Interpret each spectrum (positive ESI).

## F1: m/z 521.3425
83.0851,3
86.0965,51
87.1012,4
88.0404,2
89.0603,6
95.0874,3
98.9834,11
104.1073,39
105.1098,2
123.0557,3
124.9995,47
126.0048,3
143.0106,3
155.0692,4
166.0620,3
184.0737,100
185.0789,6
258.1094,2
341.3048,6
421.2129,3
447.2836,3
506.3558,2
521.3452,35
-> Likely the lipid LPC 18:2 (C26H51NO7P, [M]+). What was isolated is the M+1 isotope of that ion. Retention time: 238 s.

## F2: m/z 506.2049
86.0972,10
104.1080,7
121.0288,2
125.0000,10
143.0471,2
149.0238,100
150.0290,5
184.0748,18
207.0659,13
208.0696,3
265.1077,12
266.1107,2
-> By mass alone: 104.1080 C5H14NO+, 86.0972 C5H12N+. Retention time: 179 s.

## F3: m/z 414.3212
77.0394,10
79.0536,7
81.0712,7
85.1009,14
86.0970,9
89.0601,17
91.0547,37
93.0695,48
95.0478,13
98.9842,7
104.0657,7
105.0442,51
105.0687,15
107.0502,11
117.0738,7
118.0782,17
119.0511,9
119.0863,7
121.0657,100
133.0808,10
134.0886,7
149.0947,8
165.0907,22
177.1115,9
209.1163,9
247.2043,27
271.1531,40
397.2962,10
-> By mass alone: 91.0547 C7H7+, 89.0601 C4H9O2+, 86.0970 C5H12N+, 85.1009 C6H13+, 81.0712 C6H9+. Retention time: 231 s.

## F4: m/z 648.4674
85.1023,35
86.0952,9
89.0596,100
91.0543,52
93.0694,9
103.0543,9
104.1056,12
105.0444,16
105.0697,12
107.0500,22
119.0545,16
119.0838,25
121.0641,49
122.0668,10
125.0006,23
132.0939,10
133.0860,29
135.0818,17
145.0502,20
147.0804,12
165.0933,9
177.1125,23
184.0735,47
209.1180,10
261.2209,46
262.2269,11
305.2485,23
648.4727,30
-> By mass alone: 104.1056 C5H14NO+, 103.0543 C8H7+, 91.0543 C7H7+, 89.0596 C4H9O2+, 86.0952 C5H12N+, 85.1023 C6H13+. Retention time: 233 s.

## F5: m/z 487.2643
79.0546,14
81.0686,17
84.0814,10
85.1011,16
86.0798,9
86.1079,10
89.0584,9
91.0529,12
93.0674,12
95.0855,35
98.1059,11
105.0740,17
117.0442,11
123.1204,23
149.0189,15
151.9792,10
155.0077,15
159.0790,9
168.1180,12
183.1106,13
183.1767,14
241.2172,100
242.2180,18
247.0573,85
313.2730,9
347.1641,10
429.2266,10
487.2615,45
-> By mass alone: 95.0855 C7H11+, 89.0584 C4H9O2+, 85.1011 C6H13+, 84.0814 C5H10N+, 79.0546 C6H7+. Retention time: 252 s.

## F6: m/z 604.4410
83.0114,13 C4H3O2+
85.1012,53 C6H13+
89.0597,100
91.0540,37 C7H7+
104.0621,16
105.0459,13
105.0705,23 C8H9+
119.0845,28 C9H11+
121.0657,78 C8H9O+
122.0657,14
133.0865,52
135.0789,21 C9H11O+
145.1006,17 C11H13+
147.0803,16 C10H11O+
149.0971,20 C10H13O+
163.1125,20 C11H15O+
165.0912,39 C10H13O2+
177.1125,26
178.1153,17
184.0713,14
261.2216,88 C18H29O+
262.2269,31
305.2465,78 C20H33O2+
306.2489,18
509.2668,33
587.4147,33 C32H59O9+ (loss of NH3)
601.3545,12
604.4402,82 C32H62NO9+ (precursor)
-> Likely formula C32H58O9 ([M+NH4]+, ion C32H62NO9+). Retention time: 233 s.

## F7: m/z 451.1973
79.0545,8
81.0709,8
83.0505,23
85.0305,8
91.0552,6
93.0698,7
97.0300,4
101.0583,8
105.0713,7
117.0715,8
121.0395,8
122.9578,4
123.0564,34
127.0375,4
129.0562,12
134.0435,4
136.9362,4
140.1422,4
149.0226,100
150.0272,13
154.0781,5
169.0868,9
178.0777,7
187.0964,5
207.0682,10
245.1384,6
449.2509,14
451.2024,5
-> By mass alone: 93.0698 C7H9+, 83.0505 C5H7O+, 81.0709 C6H9+, 79.0545 C6H7+. Retention time: 175 s.

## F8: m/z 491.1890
83.0492,42 C5H7O+
85.0673,4
93.0326,5 C6H5O+
95.0850,7 C7H11+
101.0603,26 C5H9O2+
105.0710,4 C8H9+
111.0434,44 C6H7O2+
112.0514,6
117.0720,5
122.0330,5
123.0524,7
129.0558,5 C6H9O3+
149.0234,52 C8H5O3+
151.0276,6
154.0662,5
155.0679,4 C6H12NaO3+
161.0618,4
186.1017,4
187.0927,9 C7H16NaO4+
207.0667,9 C11H11O4+
245.1403,20 C12H21O5+
247.0584,57
247.1368,5
248.0606,11
267.1236,17 C14H19O5+
285.1303,8
433.1470,9
491.1886,100 C23H32NaO10+ (precursor)
-> [M+Na]+ of C23H32O10; a weak lead is CC(O)COC(=O)CCCCC(=O)OC(C)COC(=O)c1ccccc1C(=O)OC(C)CO or something close to it. Another ion of the same compound would help confirm this. Retention time: 173 s.

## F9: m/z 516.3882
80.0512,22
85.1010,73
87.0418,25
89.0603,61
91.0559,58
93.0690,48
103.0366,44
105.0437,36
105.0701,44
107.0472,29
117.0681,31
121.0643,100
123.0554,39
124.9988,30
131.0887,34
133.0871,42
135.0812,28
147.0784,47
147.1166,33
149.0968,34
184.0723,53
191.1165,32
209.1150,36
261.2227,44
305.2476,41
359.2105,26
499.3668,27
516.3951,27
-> By mass alone: 147.1166 C11H15+, 105.0701 C8H9+, 89.0603 C4H9O2+, 85.1010 C6H13+. Retention time: 236 s.

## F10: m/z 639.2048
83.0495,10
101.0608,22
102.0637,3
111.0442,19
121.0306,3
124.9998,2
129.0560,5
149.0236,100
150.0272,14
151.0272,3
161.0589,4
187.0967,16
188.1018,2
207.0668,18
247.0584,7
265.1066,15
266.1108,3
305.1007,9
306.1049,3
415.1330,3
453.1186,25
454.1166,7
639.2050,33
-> By mass alone: 101.0608 C5H9O2+. Ranked ion formulas (unconfirmed): C28H35N2O15+ (score 0.14, explains 95%). Retention time: 186 s.

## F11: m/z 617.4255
85.1008,30 C6H13+
89.0596,100 C4H9O2+
90.0536,11
91.0545,46 C7H7+ benzyl/tropylium
93.0695,21 C7H9+
104.0618,11
105.0457,14
105.0694,23 C8H9+
107.0863,17 C8H11+
117.0695,11 C9H9+
118.0786,20
119.0486,15 C8H7O+
119.0856,31 C9H11+
121.0639,67 C8H9O+
133.0865,29 C6H13O3+
135.0807,22 C9H11O+
135.1171,11 C10H15+
147.0809,23 C10H11O+
149.0962,15 C10H13O+
163.1100,11 C11H15O+
165.0917,19 C10H13O2+
177.1125,13 C8H17O4+
184.0711,11
247.2050,62 C17H27O+
248.2097,12
291.2305,36 C19H31O2+
498.1439,14
617.4232,36 C33H61O10+ (precursor)
-> [M+H]+ of C33H60O10, probably Nonoxynol-9, CCCCCCCCCc1ccc(OCCOCCOCCOCCOCCOCCOCCOCCOCCO)cc1. Retention time: 226 s.
Structure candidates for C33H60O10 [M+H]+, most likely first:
- Nonoxynol-9, CCCCCCCCCc1ccc(OCCOCCOCCOCCOCCOCCOCCOCCOCCO)cc1: 80%
- CCC(C)CCC(CC)c1ccc(OCCOCCOCCOCCOCCOCCOCCOCCOCCO)cc1: 6%
- CCCCCCCCCc1ccccc1OCCOCCOCCOCCOCCOCCOCCOCCOCCO: 3%
- CCC(C)CC(C)(CC)c1ccc(OCCOCCOCCOCCOCCOCCOCCOCCOCCO)cc1: 3%
- other: 8%

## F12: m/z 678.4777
85.1015,20 C6H13+
87.0440,11 C4H7O2+
89.0593,100 C4H9O2+
91.0538,23 C7H7+
93.0700,9 C7H9+
105.0695,13 C8H9+
107.0492,10 C7H7O+
118.0771,19
119.0853,17 C9H11+
121.0653,47 C8H9O+
121.1012,7 C9H13+
132.0931,12
133.0863,48 C6H13O3+
135.0803,18 C9H11O+
147.0803,11 C10H11O+
149.0969,10 C10H13O+
163.1117,10 C11H15O+
165.0921,16 C10H13O2+
177.1120,18 C8H17O4+
184.0736,7 C12H10NO+
209.1167,7 C12H17O3+
247.2049,58 C17H27O+
248.2084,11
291.2322,41 C19H31O2+
292.2337,11
597.3220,15
661.4526,13 C35H65O11+ (loss of NH3)
678.4767,78 C35H68NO11+ (precursor)
-> [M+NH4]+ of C35H64O11; a weak lead is CCCCCCCCCc1ccc(OCCOCCOCCOCCOCCOCCOCCOCCOCCOCCO)cc1 or something close to it. Retention time: 222 s.
Structure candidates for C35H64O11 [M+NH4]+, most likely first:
- CCCCCCCCCc1ccc(OCCOCCOCCOCCOCCOCCOCCOCCOCCOCCO)cc1: 17%
- CCCCCCC(C)(C)c1ccc(OCCOCCOCCOCCOCCOCCOCCOCCOCCOCCO)cc1: 14%
- CC(C)CC(C)CC(C)c1ccc(OCCOCCOCCOCCOCCOCCOCCOCCOCCOCCO)cc1: 6%
- other: 63%

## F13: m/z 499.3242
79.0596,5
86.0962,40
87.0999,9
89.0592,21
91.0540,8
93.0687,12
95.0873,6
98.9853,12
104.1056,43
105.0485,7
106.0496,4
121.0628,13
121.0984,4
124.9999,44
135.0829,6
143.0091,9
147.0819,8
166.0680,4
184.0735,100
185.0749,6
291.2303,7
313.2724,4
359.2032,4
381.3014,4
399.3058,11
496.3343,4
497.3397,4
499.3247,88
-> By mass alone: 104.1056 C5H14NO+, 89.0592 C4H9O2+, 86.0962 C5H12N+. Retention time: 243 s.

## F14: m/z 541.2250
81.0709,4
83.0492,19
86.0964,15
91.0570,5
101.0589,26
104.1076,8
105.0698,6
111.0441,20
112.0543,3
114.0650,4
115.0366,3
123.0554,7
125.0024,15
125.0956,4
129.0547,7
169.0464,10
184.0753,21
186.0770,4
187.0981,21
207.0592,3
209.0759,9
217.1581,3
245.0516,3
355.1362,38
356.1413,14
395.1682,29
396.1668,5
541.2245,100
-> Neutral losses: C6H10O4 to 395.1682. By mass alone: 105.0698 C8H9+, 104.1076 C5H14NO+, 86.0964 C5H12N+, 81.0709 C6H9+. Retention time: 176 s.

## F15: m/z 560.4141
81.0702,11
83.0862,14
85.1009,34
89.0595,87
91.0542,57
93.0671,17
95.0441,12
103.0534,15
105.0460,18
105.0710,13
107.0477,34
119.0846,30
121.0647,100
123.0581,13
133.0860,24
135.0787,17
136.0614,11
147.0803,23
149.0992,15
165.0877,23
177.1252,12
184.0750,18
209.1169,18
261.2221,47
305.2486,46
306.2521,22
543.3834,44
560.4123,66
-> Neutral losses: NH3 to 543.3834. By mass alone: 91.0542 C7H7+, 89.0595 C4H9O2+, 85.1009 C6H13+, 83.0862 C6H11+, 81.0702 C6H9+. Retention time: 235 s.

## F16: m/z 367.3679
79.0543,15 C6H7+
81.0333,10 C5H5O+
81.0696,35 C6H9+
82.0727,6
83.0862,6 C6H11+
84.0808,100 C5H10N+
85.0275,18
85.0824,7
91.0543,5 C7H7+
93.0691,22 C7H9+
98.9836,6
101.0589,8
117.0695,12 C9H9+
121.0656,8 C8H9O+
123.1157,41 C9H15+
124.1188,7
128.0591,5
129.0710,11
135.0827,9
149.0277,6
159.0848,12
163.0778,6
211.1144,8
228.2292,13
294.2792,29 C19H36NO+ (loss of C4H11N)
350.3430,9 C23H44NO+ (loss of NH3)
365.2299,7
367.3673,27 C23H47N2O+ (precursor)
-> Tentative composition C23H47N2O+. Retention time: 194 s.

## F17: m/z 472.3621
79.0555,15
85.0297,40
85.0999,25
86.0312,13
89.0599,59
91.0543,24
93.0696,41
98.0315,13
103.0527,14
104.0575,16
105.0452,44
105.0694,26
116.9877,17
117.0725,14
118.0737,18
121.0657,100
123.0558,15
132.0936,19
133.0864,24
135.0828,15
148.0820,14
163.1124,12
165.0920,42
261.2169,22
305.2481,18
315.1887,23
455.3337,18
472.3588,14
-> Neutral losses: NH3 to 455.3337. By mass alone: 91.0543 C7H7+, 89.0599 C4H9O2+, 85.0999 C6H13+, 85.0297 C4H5O2+, 79.0555 C6H7+. Retention time: 235 s.

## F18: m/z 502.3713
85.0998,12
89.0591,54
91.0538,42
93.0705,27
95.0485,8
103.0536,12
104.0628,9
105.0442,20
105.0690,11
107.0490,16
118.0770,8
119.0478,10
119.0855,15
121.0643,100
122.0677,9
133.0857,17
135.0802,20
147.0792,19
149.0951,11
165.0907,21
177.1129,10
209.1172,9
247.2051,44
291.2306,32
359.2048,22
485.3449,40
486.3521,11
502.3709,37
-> Neutral losses: NH3 to 485.3449. By mass alone: 119.0855 C9H11+, 93.0705 C7H9+, 89.0591 C4H9O2+, 85.0998 C6H13+. Ranked ion formulas (unconfirmed): C27H52NO7+ (score 0.48, explains 90%). Retention time: 230 s.

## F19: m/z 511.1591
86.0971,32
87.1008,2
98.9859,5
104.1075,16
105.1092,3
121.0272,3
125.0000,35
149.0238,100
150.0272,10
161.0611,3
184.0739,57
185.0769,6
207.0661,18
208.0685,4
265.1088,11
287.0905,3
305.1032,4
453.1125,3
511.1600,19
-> By mass alone: 104.1075 C5H14NO+, 86.0971 C5H12N+. Retention time: 179 s.

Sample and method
Sample origin: Mus musculus
Acquired on: maXis
Material: heart tissue
Health: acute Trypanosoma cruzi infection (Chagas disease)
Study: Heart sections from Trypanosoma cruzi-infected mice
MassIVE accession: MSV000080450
